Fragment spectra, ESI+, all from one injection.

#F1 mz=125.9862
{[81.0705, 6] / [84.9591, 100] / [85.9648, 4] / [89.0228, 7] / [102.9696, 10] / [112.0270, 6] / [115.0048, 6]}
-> Probably not a sample metabolite as such: calcium adduct ion, CaC3H4NO2+. Confidence 0.65. It comes off at 87 s.

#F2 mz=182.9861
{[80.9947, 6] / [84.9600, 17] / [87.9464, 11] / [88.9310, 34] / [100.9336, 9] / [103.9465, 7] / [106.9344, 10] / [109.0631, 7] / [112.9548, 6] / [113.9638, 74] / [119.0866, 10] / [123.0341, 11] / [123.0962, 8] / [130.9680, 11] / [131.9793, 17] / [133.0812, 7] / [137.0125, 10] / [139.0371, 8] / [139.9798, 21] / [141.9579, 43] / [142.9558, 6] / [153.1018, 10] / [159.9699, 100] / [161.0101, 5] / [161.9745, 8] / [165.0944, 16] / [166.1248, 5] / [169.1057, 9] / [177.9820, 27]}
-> Reads as inorganic or metal-containing ion. Confidence 0.65. It comes off at 87 s.

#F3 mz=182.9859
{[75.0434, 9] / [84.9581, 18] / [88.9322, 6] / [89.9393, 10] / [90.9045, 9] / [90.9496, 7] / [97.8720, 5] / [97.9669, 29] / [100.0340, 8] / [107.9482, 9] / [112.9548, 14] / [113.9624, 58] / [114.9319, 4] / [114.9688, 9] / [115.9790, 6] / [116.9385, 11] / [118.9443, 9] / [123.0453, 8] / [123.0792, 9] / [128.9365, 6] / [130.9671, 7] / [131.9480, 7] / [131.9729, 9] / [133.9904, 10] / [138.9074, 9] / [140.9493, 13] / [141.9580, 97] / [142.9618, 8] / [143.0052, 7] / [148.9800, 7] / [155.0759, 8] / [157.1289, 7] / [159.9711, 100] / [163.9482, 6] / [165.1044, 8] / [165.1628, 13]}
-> Reads as inorganic or metal-containing ion. Confidence 0.65. It comes off at 88 s.

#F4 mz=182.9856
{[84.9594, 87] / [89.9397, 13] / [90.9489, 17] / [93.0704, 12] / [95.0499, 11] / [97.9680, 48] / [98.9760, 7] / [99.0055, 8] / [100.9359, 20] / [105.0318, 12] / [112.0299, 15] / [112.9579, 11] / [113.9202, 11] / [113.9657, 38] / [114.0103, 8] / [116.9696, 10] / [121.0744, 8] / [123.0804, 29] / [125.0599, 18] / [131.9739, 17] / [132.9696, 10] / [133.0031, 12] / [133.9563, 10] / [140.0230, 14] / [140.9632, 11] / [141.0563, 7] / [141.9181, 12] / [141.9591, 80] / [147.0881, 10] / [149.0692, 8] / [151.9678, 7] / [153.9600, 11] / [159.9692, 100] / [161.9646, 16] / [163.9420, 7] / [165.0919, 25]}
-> Reads as inorganic or metal-containing ion. Confidence 0.65. It comes off at 89 s.

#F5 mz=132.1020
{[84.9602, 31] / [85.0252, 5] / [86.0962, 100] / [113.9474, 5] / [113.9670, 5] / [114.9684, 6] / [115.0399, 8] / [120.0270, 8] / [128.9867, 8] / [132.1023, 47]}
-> Ion C6H14NO2+, likely [M+H]+ of C6H13NO2; structure open. Class: Carboxylic acids and derivatives. This scan alone may not settle the call. Confidence 0.88. It comes off at 89 s.
Fragment ions: 86.0962: C5H12N+ loss of CH2O2 | 132.1023: precursor
Ranked candidates for C6H13NO2 [M+H]+: Leucine, CC(C)CC(N)C(=O)O (15%) | Isoleucine, CCC(C)C(N)C(=O)O (4%) | N-Methylvaline, CNC(C(=O)O)C(C)C (3%) | something else (78%)

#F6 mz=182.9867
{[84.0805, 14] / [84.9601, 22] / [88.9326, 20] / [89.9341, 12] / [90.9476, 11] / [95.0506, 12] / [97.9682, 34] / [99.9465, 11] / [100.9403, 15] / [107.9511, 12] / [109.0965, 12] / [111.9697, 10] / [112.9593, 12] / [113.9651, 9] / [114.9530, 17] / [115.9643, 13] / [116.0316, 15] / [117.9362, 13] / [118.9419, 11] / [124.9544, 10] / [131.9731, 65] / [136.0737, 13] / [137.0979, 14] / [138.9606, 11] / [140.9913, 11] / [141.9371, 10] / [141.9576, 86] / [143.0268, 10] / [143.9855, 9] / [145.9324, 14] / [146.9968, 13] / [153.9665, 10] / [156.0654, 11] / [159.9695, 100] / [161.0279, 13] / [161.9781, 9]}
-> Reads as inorganic or metal-containing ion. Confidence 0.65. It comes off at 90 s.

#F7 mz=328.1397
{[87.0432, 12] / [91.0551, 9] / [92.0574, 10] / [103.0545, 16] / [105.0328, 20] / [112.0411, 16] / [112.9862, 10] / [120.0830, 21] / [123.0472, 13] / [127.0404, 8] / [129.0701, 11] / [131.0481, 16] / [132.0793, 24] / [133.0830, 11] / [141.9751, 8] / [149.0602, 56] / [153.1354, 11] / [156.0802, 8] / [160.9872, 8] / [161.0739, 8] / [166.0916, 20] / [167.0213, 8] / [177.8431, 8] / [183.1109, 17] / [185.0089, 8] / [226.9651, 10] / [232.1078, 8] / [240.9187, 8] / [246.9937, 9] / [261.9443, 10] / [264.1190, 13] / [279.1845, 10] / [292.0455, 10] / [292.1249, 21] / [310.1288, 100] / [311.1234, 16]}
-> Ion C15H22NO7+, likely [M+H]+ of C15H21NO7; structure open. It comes off at 90 s.

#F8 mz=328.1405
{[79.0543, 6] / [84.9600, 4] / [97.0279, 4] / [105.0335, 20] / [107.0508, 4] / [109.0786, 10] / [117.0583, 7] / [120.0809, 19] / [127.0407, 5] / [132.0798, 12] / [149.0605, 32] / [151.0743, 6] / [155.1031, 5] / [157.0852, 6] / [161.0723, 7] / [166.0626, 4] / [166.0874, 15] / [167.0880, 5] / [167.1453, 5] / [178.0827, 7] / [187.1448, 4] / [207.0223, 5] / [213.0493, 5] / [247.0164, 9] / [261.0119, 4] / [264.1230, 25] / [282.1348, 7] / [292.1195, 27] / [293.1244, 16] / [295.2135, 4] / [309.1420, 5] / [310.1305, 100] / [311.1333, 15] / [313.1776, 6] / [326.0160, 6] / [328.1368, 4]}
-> Tentative composition C15H22NO7+. It comes off at 90 s.

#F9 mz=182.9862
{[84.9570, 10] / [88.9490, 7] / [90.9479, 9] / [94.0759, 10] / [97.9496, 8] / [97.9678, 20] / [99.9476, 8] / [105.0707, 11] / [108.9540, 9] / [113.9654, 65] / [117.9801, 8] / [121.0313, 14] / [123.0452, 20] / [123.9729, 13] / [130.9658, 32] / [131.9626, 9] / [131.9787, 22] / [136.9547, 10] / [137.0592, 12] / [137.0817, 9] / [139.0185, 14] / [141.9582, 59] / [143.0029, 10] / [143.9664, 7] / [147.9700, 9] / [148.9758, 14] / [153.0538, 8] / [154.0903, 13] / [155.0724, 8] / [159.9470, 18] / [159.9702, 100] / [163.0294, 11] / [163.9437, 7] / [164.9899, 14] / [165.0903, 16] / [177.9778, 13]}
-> Reads as inorganic or metal-containing ion. Confidence 0.65. It comes off at 90 s.

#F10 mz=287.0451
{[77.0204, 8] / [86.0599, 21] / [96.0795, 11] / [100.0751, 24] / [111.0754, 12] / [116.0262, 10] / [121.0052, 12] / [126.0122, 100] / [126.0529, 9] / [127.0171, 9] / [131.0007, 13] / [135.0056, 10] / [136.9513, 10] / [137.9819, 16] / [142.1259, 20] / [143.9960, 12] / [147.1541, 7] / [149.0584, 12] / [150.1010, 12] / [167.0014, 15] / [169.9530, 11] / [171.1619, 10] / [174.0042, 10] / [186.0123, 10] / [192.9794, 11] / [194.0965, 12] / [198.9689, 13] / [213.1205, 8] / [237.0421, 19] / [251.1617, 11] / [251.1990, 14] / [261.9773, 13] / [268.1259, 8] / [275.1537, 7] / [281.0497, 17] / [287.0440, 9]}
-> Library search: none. Candidate ion formulas, none certain: C9H11N4O5S+ (score 0.29, explains 55%). Small ions: 86.0599 C4H8NO+. It comes off at 92 s.

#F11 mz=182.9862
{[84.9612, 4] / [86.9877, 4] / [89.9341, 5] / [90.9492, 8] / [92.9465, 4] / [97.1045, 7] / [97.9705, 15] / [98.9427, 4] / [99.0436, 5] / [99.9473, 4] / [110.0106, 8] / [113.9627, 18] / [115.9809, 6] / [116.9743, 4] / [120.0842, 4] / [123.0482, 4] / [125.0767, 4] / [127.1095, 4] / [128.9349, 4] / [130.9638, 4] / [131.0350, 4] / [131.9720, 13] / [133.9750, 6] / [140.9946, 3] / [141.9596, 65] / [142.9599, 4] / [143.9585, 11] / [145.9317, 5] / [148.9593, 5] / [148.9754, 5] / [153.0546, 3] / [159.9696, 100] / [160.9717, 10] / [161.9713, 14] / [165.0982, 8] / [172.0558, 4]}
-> Reads as inorganic or metal-containing ion. Confidence 0.80. It comes off at 93 s.

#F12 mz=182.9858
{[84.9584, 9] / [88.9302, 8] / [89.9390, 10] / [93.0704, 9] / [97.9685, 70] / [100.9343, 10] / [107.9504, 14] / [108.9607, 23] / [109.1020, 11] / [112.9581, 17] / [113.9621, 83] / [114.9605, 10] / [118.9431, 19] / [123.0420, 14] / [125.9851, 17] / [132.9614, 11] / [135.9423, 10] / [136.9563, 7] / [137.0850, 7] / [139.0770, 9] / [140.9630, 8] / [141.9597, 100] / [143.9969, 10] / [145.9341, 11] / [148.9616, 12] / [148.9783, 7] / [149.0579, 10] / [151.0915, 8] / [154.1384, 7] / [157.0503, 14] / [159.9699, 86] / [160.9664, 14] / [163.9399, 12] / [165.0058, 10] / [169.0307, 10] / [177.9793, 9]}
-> Reads as inorganic or metal-containing ion. Confidence 0.65. It comes off at 94 s.

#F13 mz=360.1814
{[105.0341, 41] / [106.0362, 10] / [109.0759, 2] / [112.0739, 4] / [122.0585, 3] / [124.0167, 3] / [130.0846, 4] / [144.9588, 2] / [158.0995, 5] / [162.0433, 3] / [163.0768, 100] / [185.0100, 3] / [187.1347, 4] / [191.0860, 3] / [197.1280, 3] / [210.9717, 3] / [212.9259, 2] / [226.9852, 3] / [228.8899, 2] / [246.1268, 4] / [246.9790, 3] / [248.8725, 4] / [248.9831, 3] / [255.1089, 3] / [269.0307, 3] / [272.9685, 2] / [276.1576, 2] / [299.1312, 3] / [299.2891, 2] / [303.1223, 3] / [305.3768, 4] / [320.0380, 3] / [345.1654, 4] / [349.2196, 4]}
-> Composition C20H26NO5+; not identified further. This scan alone may not settle the call. It comes off at 94 s.

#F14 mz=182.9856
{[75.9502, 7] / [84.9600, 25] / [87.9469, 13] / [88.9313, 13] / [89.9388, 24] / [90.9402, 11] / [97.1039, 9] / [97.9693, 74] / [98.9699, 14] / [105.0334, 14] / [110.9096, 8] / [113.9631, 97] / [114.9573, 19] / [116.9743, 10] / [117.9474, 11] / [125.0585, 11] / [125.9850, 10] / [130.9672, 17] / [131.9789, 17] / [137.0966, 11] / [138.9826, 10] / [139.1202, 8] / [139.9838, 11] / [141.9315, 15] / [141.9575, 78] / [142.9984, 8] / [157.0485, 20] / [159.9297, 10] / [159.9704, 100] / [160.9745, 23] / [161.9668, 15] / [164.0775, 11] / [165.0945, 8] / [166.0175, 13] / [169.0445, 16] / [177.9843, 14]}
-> Reads as inorganic or metal-containing ion. Confidence 0.65. It comes off at 95 s.

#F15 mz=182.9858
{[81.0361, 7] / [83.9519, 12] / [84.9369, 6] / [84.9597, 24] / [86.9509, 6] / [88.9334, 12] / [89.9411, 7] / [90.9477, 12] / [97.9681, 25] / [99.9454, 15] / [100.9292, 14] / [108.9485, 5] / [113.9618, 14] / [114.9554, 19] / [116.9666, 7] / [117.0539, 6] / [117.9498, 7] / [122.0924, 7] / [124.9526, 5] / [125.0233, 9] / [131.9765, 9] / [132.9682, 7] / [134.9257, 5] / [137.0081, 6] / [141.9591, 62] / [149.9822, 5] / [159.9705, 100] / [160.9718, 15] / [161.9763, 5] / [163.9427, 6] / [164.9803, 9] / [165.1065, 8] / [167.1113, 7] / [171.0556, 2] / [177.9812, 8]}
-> Reads as inorganic or metal-containing ion. Confidence 0.65. It comes off at 96 s.

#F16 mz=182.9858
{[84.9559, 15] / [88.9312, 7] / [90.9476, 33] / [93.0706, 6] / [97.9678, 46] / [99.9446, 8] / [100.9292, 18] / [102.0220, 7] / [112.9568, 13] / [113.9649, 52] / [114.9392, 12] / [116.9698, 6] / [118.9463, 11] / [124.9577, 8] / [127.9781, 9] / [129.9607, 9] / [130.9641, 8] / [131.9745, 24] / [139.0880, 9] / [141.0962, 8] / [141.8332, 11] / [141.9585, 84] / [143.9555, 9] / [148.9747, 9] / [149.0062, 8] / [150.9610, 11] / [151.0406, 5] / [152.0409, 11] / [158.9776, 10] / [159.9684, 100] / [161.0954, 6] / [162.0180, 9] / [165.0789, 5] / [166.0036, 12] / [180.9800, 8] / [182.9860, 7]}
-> Reads as inorganic or metal-containing ion. Confidence 0.65. It comes off at 98 s.

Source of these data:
Organism: Homo sapiens
MS platform: maXis
Material: stool
Extract: 90% ethanol
Treatment: antibiotic use: <1 week
Clinical group: rotavirus vaccine responder
Cesarean delivery: Yes
Data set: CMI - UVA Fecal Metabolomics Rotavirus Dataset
